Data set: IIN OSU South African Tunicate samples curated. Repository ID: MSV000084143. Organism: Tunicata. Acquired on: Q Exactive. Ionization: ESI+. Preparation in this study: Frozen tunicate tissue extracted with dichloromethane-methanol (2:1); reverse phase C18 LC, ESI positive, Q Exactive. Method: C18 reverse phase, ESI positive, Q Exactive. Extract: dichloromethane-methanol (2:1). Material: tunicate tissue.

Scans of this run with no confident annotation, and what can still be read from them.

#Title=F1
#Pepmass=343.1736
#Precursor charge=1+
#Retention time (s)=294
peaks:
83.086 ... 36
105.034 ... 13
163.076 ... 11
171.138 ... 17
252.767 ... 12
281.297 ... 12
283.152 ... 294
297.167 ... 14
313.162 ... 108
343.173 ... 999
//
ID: Candidate ion formulas, none certain: C21H27O2S+, score 0.45; C15H28NaO7+, score 0.18. Neutral losses: CH2O to 313.162, C2H4O2 to 283.152. By mass alone: 171.138 C10H19O2+, 83.086 C6H11+.

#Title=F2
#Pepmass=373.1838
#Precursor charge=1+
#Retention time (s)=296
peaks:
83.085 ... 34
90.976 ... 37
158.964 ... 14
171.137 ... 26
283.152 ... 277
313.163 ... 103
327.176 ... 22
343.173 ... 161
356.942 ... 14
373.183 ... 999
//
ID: Likely formula C16H30O8 ([M+Na]+, ion C16H30NaO8+). Estimated probability 0.81.
Peaks: 83.085 C6H11+; 171.137 C10H19O2+; 283.152 C13H24NaO5+ loss of C3H6O3; 313.163 C14H26NaO6+ loss of C2H4O2; 343.173 C15H28NaO7+ loss of CH2O; 373.183 precursor

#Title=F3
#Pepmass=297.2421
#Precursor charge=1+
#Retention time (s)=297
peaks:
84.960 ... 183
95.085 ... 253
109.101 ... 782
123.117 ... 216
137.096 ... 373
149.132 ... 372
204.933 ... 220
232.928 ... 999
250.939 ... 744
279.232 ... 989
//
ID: Composition C18H33O3+; not identified further. Estimated probability 0.99.
Peaks: 95.085 C7H11+; 109.101 C8H13+; 123.117 C9H15+; 137.096 C9H13O+; 149.132 C11H17+; 279.232 C18H31O2+ loss of H2O
